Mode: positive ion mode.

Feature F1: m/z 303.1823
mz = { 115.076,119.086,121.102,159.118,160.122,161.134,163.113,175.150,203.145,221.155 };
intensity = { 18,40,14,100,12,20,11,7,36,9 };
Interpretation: C15H27O6+; most likely C15H26O6 as [M+H]+. No structure assigned. Observed at 3.3 min.

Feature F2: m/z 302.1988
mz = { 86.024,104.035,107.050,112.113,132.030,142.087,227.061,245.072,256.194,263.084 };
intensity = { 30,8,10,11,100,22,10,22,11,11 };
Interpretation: Best ion formula, uncertain: C15H28NO5+. Observed at 3.4 min.

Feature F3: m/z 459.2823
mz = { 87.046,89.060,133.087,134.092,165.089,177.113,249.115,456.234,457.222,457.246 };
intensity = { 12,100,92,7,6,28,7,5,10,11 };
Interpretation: Likely decaethylene glycol, OCCOCCOCCOCCOCCOCCOCCOCCOCCOCCO (C20H42O11, [M+H]+). A better scan would help confirm this. Observed at 3.1 min.
Ranked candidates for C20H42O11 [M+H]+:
  decaethylene glycol, OCCOCCOCCOCCOCCOCCOCCOCCOCCOCCO 78%
  none of these 22%

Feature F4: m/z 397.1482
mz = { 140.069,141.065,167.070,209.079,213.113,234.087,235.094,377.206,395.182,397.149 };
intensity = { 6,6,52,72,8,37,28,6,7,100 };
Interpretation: C17H26NaO9+; most likely C17H26O9 as [M+Na]+. No structure assigned. A better scan would help confirm this. Observed at 2.4 min.
Ranked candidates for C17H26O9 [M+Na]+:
  Dihydrosyringin, COc1cc(CCCO)cc(OC)c1OC1OC(CO)C(O)C(O)C1O 17%
  none of these 83%

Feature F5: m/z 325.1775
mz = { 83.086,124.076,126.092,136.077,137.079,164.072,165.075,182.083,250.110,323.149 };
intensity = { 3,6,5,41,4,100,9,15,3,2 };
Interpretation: Best ion formula, uncertain: C16H25N2O5+. This spectrum alone may not be enough to confirm it. Observed at 3.2 min.

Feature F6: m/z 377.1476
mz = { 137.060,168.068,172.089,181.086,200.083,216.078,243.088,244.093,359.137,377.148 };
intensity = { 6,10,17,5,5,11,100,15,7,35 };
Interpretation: Likely Riboflavin, Cc1cc2nc3c(=O)[nH]c(=O)nc-3n(CC(O)C(O)C(O)CO)c2cc1C (C17H20N4O6, [M+H]+). Observed at 2.8 min.
Ranked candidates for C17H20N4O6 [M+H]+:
  Riboflavin, Cc1cc2nc3c(=O)[nH]c(=O)nc-3n(CC(O)C(O)C(O)CO)c2cc1C 88%
  none of these 12%

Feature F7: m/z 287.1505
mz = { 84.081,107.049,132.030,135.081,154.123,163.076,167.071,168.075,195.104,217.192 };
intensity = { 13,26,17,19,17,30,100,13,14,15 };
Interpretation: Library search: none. No formula scored well. Small ions: 84.081 C5H10N+. Observed at 2.8 min.

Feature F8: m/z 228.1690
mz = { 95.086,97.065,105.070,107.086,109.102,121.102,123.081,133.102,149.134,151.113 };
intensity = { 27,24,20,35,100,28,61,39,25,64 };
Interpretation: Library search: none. No formula scored well. Observed at 3.4 min.

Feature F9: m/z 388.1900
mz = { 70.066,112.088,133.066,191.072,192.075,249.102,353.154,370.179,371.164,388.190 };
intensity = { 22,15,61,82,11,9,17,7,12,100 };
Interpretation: C20H26N3O5+; most likely C20H25N3O5 as [M+H]+. No structure assigned. Observed at 3.6 min.

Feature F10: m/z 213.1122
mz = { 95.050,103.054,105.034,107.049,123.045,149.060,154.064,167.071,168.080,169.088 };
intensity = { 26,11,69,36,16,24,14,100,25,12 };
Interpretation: C11H17O4+; most likely C11H16O4 as [M+H]+. No structure assigned. Observed at 2.4 min.
Ranked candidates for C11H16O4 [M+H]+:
  4-(3-hydroxypropyl)-2,6-dimethoxyphenol, COc1cc(CCCO)cc(OC)c1O 10%
  2-[2-hydroxyethoxy(phenyl)methoxy]ethanol, OCCOC(OCCO)c1ccccc1 4%
  none of these 86%

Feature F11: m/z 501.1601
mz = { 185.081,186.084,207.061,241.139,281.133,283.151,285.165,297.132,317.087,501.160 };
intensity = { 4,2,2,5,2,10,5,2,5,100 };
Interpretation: Tentatively Kelampayoside A, COc1cc(OC2OC(COC3OCC(O)(CO)C3O)C(O)C(O)C2O)cc(OC)c1OC or a related isomer (C20H30O13, [M+Na]+). A better scan would help confirm this. Observed at 2.3 min.

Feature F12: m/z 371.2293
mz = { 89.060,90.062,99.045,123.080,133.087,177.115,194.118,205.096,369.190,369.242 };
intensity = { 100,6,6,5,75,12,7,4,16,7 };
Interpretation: Tentatively Octaethylene glycol, OCCOCCOCCOCCOCCOCCOCCOCCO (C16H34O9, [M+H]+). A better scan would help confirm this. Observed at 2.8 min.
Ranked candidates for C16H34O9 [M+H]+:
  Octaethylene glycol, OCCOCCOCCOCCOCCOCCOCCOCCO 64%
  none of these 36%

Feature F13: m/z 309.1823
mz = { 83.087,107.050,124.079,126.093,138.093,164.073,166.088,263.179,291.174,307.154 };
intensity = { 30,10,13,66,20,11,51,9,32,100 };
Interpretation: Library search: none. No formula scored well. Small ions: 138.093 C8H12NO+, 126.093 C7H12NO+, 107.050 C7H7O+, 83.087 C6H11+. Observed at 3.5 min.

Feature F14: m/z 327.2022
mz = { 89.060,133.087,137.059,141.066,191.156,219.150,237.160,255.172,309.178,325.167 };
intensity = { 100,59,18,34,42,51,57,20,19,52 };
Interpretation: Tentatively heptaethylene glycol, OCCOCCOCCOCCOCCOCCOCCO (C14H30O8, [M+H]+). Some main peaks are unassigned, so the spectrum may be mixed. Observed at 2.6 min.

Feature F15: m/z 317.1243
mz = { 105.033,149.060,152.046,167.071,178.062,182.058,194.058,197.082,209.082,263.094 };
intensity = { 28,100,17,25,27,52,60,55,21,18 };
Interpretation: C14H21O8+; most likely C14H20O8 as [M+H]+. No structure assigned. A better scan would help confirm this. Observed at 2.4 min.

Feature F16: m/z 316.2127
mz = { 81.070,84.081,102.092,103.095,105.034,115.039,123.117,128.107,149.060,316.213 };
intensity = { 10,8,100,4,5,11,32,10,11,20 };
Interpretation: C16H30NO5+; most likely C16H29NO5 as [M+H]+. No structure assigned. Observed at 2.3 min.
Ranked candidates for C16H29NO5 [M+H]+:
  COC(=O)CCC(=O)OCCN1C(C)(C)CC(O)CC1(C)C 11%
  CC1(C)CC(OC(=O)CCCC(=O)O)CC(C)(C)N1CCO (in silico) 3%
  COC(=O)CCC(=O)OC1CC(C)(C)N(CCO)C(C)(C)C1 (in silico) 3%
  none of these 83%

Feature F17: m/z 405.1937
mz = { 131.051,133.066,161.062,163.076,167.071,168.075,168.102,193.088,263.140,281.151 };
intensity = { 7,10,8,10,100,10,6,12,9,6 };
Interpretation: Best ion formula, uncertain: C22H29O7+. A better scan would help confirm this. Observed at 3.4 min.

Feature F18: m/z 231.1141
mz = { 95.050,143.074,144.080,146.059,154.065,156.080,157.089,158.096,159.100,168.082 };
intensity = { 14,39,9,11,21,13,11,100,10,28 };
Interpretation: Likely Tetrahydroharman-3-carboxylic acid, CC1NC(C(=O)O)Cc2c1[nH]c1ccccc21 (C13H14N2O2, [M+H]+). Likely class: Harmala alkaloids. Observed at 2.3 min.
Ranked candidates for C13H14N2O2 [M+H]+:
  Tetrahydroharman-3-carboxylic acid, CC1NC(C(=O)O)Cc2c1[nH]c1ccccc21 84%
  none of these 16%

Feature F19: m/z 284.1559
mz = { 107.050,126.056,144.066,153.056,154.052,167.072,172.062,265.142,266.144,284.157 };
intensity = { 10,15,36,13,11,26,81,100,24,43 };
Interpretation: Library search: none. No formula scored well. Observed at 2.8 min.

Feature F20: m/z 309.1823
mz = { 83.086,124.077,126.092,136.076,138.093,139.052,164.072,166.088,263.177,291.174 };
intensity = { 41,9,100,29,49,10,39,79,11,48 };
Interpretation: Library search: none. No formula scored well. Mass differences fit CH2O2 to 263.177. Small ions: 166.088 C9H12NO2+, 126.092 C7H12NO+, 124.077 C7H10NO+, 83.086 C6H11+. Observed at 3.4 min.

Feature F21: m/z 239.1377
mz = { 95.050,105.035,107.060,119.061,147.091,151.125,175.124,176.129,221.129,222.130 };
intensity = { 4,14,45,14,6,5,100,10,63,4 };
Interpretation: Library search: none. No formula scored well. Small ions: 119.061 C7H7N2+, 107.060 C6H7N2+. Observed at 2.4 min.

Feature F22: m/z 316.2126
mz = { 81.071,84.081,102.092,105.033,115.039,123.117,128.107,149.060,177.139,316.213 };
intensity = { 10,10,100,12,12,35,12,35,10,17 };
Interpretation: C16H30NO5+; most likely C16H29NO5 as [M+H]+. No structure assigned. Likely class: Fatty Acyls. Observed at 2.2 min.
Ranked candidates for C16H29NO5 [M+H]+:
  COC(=O)CCC(=O)OCCN1C(C)(C)CC(O)CC1(C)C 21%
  COC(=O)CCC(=O)OC1CC(C)(C)N(CCO)C(C)(C)C1 (in silico) 6%
  none of these 73%

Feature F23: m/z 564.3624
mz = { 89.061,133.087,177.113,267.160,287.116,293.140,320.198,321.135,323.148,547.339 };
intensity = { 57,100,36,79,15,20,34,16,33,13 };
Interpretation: Tentatively dodecaethylene glycol, OCCOCCOCCOCCOCCOCCOCCOCCOCCOCCOCCOCCO (C24H50O13, [M+NH4]+). Likely class: Organooxygen compounds. Observed at 3.3 min.
Ranked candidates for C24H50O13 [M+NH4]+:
  dodecaethylene glycol, OCCOCCOCCOCCOCCOCCOCCOCCOCCOCCOCCOCCO 69%
  none of these 31%

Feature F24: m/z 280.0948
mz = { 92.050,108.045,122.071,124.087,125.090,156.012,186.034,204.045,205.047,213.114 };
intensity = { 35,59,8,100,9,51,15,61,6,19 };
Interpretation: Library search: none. No formula scored well. Small ions: 122.071 C6H8N3+, 92.050 C6H6N+. Observed at 2.6 min.

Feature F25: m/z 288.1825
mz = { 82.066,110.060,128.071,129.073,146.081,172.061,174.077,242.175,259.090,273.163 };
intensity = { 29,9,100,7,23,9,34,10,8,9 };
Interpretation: C14H26NO5+; most likely C14H25NO5 as [M+H]+. No structure assigned. A better scan would help confirm this. Observed at 2.9 min.

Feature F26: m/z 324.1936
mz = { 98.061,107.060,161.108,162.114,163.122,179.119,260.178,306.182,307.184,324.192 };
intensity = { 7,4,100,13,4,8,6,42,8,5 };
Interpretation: Best ion formula, uncertain: C16H26N3O4+. This spectrum alone may not be enough to confirm it. Observed at 2.7 min.

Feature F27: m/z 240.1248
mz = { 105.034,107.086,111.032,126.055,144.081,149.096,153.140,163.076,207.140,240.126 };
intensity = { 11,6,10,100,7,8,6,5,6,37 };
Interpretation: Best ion formula, uncertain: C12H18NO4+. Observed at 2.8 min.

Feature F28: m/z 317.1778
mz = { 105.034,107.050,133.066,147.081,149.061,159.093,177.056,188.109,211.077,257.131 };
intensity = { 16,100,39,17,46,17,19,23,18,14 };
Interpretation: Best ion formula, uncertain: C19H25O4+. This ion alone may not settle the call. Observed at 3.6 min.

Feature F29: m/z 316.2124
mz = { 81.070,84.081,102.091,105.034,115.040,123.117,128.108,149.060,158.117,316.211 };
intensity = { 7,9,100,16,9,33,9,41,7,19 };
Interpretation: C16H30NO5+; most likely C16H29NO5 as [M+H]+. No structure assigned. Likely class: Fatty Acyls. Observed at 2.2 min.
Ranked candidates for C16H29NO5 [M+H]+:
  COC(=O)CCC(=O)OCCN1C(C)(C)CC(O)CC1(C)C 21%
  COC(=O)CCC(=O)OC1CC(C)(C)N(CCO)C(C)(C)C1 (in silico) 6%
  none of these 73%

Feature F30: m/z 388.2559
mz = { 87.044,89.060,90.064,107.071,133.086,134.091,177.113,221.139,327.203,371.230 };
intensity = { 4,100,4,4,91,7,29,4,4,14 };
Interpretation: Likely Octaethylene glycol, OCCOCCOCCOCCOCCOCCOCCOCCO (C16H34O9, [M+NH4]+). Likely class: Organooxygen compounds. Observed at 2.8 min.
Ranked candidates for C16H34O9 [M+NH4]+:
  Octaethylene glycol, OCCOCCOCCOCCOCCOCCOCCOCCO 89%
  none of these 11%

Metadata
Organism or sample type: Homo sapiens
Acquired on: impact
Run details: method: C18 reverse phase, positive ESI, Bruker Maxis Impact; extract: methanol-water (1:1); material: feces; clinical group: healthy
Project: SEED Grants - - Fecal
Repository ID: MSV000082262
